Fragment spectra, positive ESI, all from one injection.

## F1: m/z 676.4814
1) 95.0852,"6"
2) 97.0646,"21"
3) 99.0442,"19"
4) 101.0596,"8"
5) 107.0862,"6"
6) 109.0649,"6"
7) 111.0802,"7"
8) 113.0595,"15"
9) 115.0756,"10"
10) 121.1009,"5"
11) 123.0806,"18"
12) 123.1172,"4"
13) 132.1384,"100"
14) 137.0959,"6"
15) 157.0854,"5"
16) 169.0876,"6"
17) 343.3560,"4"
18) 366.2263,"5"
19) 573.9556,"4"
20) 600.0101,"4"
Small ions: 132.1384 C7H18NO+, 123.0806 C8H11O+, 115.0756 C6H11O2+, 113.0595 C6H9O2+, 109.0649 C7H9O+, 107.0862 C8H11+, 101.0596 C5H9O2+, 99.0442 C5H7O2+, 95.0852 C7H11+. Tentative formulas, best first: C36H70NO8S+ 0.24. tR 5.7 min.

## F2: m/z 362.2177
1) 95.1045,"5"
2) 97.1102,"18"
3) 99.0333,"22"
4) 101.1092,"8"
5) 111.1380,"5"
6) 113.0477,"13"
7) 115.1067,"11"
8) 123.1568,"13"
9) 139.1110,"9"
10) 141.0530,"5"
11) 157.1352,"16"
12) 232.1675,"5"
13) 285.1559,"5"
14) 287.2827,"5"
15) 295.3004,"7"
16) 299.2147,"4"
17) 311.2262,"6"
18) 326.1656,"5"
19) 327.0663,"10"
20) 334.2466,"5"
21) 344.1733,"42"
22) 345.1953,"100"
Composition C17H32NO7+; not identified further. This scan alone may not settle the call. tR 5.8 min.

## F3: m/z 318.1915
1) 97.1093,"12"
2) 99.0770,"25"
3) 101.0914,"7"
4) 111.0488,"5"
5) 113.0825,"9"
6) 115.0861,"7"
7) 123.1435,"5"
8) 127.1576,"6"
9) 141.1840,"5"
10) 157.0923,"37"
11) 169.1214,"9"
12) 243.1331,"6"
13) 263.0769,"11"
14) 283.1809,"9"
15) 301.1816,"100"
Composition C15H28NO6+; not identified further. This scan alone may not settle the call. Much of the strong signal is not assigned to this ion. tR 5.8 min.

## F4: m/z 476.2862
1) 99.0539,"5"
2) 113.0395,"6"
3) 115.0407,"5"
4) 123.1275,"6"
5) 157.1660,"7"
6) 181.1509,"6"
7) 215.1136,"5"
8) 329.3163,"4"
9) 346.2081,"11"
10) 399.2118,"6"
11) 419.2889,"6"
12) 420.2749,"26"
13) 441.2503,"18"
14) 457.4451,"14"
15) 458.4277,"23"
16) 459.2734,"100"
Best ion formula, uncertain: C23H42NO9+. This scan alone may not settle the call. tR 5.9 min.

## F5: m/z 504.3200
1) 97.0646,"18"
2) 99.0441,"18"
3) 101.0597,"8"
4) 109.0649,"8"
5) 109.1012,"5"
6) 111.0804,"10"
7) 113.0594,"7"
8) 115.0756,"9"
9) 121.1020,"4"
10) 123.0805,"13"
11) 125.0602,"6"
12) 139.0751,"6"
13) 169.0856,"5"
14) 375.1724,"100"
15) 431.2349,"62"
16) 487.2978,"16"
Small ions: 125.0602 C7H9O2+, 123.0805 C8H11O+, 115.0756 C6H11O2+, 111.0804 C7H11O+, 109.1012 C8H13+, 109.0649 C7H9O+, 101.0597 C5H9O2+, 99.0441 C5H7O2+. tR 6.0 min.

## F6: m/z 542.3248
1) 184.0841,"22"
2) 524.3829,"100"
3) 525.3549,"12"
Best ion formula, uncertain: C28H49NO7P+. This scan alone may not settle the call. Much of the strong signal is not assigned to this ion. tR 6.0 min.

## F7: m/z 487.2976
1) 319.1097,"19" [C17H20O4P+]
2) 375.1724,"100" [C21H28O4P+]
3) 431.2352,"14" [C25H36O4P+ loss of C4H8]
[M+H]+ of C29H43O4P; best candidate, uncertain: CC(C)(C)c1cc2c(c(C(C)(C)C)c1)OP(=O)(O)Oc1c(cc(C(C)(C)C)cc1C(C)(C)C)C2. Likely class: Organic phosphoric acids and derivatives. (p = 0.54). tR 6.1 min.
Chance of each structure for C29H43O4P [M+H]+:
CC(C)(C)c1cc2c(c(C(C)(C)C)c1)OP(=O)(O)Oc1c(cc(C(C)(C)C)cc1C(C)(C)C)C2 (0.54)
CC(C)(C)c1ccc2c(C(C)(C)C)c1Cc1c(C(C)(C)C)ccc(c1C(C)(C)C)OP(=O)(O)O2 (0.04)
COP1(=O)Oc2c(cc(C(C)(C)C)cc2C(C)(C)C)-c2cc(C(C)(C)C)cc(C(C)(C)C)c2O1 (0.04)
CC(C)(C)c1cc2c(c(C(C)(C)C)c1)Cc1c(cc(C(C)(C)C)cc1C(C)(C)C)OP(=O)(O)O2 (0.04)
not listed (0.34)

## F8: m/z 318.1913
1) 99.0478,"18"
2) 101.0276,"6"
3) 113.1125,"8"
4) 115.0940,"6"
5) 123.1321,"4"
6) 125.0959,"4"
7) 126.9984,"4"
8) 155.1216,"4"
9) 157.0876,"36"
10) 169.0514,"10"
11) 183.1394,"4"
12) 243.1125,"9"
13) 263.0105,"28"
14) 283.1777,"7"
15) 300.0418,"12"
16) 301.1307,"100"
Composition C15H28NO6+; not identified further. This scan alone may not settle the call. Much of the strong signal is not assigned to this ion. tR 6.2 min.

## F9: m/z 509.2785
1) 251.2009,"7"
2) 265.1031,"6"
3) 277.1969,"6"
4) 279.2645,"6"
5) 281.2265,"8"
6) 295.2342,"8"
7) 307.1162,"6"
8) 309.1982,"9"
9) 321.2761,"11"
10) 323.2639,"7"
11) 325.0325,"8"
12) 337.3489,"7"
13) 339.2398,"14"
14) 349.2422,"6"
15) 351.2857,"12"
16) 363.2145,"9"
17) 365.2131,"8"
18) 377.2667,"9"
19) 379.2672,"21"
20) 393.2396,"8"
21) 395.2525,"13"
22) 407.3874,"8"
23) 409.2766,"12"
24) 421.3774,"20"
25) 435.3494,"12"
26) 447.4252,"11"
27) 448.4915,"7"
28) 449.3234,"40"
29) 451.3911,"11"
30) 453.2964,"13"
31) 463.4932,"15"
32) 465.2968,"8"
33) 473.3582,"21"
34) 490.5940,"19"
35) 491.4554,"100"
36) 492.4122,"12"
Composition C29H43NaO4P+; not identified further. This ion alone may not settle the call. tR 6.2 min.

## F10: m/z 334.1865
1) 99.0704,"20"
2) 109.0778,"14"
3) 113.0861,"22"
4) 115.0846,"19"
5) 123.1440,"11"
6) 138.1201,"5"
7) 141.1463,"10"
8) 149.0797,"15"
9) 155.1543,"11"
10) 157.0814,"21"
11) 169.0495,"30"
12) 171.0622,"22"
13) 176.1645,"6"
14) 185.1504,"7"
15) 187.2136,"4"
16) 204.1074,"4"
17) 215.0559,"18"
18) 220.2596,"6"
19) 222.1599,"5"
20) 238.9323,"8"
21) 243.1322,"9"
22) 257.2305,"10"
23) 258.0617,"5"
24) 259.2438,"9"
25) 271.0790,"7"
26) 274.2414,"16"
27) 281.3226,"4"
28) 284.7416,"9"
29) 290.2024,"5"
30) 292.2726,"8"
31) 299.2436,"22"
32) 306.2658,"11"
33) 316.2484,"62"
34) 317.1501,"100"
Best ion formula, uncertain: C15H28NO7+. This scan alone may not settle the call. tR 6.2 min.

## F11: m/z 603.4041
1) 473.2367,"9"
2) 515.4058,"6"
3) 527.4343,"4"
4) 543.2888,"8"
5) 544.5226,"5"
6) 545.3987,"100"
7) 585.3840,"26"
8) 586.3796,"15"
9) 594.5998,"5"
Mass differences fit NH3 to 586.3796. Tentative formulas, best first: C31H59N2O7S+ 0.14. tR 6.2 min.

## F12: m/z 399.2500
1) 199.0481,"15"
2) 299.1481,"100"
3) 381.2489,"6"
Composition C18H40O7P+; not identified further. This scan alone may not settle the call. Much of the strong signal is not assigned to this ion. tR 6.3 min.

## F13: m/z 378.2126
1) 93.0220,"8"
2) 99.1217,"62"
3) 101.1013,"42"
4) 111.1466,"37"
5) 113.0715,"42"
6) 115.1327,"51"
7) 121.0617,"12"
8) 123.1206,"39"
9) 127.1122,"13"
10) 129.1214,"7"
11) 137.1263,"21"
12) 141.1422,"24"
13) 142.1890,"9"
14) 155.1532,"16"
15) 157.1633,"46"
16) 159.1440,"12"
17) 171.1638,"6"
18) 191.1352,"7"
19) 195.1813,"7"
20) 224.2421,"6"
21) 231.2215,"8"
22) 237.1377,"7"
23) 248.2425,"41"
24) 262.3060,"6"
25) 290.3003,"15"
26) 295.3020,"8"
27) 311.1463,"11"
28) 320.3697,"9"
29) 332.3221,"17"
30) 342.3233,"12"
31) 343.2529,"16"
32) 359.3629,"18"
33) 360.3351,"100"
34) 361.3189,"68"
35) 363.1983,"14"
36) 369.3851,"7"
Small ions: 127.1122 C8H15O+, 113.0715 C5H9N2O+. tR 6.3 min.

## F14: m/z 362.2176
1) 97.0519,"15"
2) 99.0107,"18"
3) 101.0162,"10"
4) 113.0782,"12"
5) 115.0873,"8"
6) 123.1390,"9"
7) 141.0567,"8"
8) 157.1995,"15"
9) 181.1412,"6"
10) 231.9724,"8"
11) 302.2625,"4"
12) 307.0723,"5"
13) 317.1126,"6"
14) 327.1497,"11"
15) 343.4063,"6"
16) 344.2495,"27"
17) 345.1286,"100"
Composition C17H32NO7+; not identified further. This scan alone may not settle the call. tR 6.3 min.

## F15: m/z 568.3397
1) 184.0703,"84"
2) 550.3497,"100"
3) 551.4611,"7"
Best ion formula, uncertain: C30H51NO7P+. Much of the strong signal is not assigned to this ion. tR 6.5 min.

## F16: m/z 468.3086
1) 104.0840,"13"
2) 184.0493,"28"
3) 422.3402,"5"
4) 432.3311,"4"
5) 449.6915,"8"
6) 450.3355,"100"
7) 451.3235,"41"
Composition C22H47NO7P+; not identified further. This scan alone may not settle the call. Much of the strong signal is not assigned to this ion. tR 6.5 min.

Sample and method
Organism or sample type: Homo sapiens
Instrument: LTQ Velos ETD
Clinical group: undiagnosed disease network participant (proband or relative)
Method: LC-MS/MS lipidomics positive mode
Material: blood plasma
Title: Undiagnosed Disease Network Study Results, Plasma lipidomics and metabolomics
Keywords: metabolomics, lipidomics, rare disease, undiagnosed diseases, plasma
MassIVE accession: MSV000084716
